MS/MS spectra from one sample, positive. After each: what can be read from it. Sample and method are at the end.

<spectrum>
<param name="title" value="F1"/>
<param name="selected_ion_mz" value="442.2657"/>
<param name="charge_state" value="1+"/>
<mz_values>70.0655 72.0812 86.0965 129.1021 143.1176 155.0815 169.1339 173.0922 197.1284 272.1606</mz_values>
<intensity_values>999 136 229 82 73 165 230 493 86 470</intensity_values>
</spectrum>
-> Tentatively CCC(C)C(N)C(=O)N1CCCC1C(=O)NCC(=O)NC(C(=O)NCC(=O)O)C(C)C or a related isomer (C20H35N5O6, [M+H]+). Eluted at 180 s.
Peaks:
272.1606 C12H22N3O4+
197.1284 C10H17N2O2+
173.0922 C7H13N2O3+
169.1339 C9H17N2O+
155.0815 C7H11N2O2+
143.1176 C7H15N2O+
129.1021 C6H13N2O+
86.0965 C5H12N+
72.0812 C4H10N+
70.0655 C4H8N+

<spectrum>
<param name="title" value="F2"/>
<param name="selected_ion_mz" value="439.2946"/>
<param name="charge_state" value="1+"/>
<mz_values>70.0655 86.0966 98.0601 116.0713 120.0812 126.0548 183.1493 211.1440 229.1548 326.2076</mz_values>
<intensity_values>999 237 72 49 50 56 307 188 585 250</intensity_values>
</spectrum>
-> Small ions: 126.0548 C6H8NO2+, 98.0601 C5H8NO+, 86.0966 C5H12N+, 70.0655 C4H8N+. Often a marker: 86.0966 (leucine or isoleucine immonium), 70.0655 (proline immonium); isomers are possible. Tentative formulas, best first: C27H39N2O3+ (score 0.08, explains 84%). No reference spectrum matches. Eluted at 264 s.

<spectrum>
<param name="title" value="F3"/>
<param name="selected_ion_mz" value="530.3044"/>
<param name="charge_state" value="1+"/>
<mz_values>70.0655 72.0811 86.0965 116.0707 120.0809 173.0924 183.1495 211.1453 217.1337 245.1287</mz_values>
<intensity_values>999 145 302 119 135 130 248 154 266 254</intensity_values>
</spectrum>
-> Small ions: 173.0924 C7H13N2O3+, 120.0809 C8H10N+, 116.0707 C5H10NO2+, 86.0965 C5H12N+, 72.0811 C4H10N+, 70.0655 C4H8N+. Often a marker: 86.0965 (leucine or isoleucine immonium), 70.0655 (proline immonium); isomers are possible. No confident formula. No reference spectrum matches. Eluted at 280 s.

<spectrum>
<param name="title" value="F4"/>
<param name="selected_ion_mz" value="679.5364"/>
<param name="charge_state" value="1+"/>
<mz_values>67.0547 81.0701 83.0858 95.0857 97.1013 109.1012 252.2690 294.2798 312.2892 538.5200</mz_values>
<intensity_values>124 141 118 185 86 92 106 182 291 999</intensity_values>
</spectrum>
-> Tentatively the lipid PE-Cer 34:0;O3 (C36H75N2O7P, [M+H]+). Eluted at 841 s.
Peaks:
538.5200 C34H68NO3+
312.2892 C19H38NO2+
294.2798 C19H36NO+
252.2690 C17H34N+
109.1012 C8H13+
97.1013 C7H13+
95.0857 C7H11+
83.0858 C6H11+
81.0701 C6H9+
67.0547 C5H7+

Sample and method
Instrument: Q Exactive
Preparation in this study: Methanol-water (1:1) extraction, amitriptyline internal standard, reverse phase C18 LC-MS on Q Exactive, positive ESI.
This injection: treatment: IQ; time: 6 h; medium: diluted BHI; extract: methanol-water (1:1); run type: medium control; setting: anaerobic; method: C18 reverse phase, positive ESI, Q Exactive
Data set: Bacteroides thetaiotaomicron
Keywords: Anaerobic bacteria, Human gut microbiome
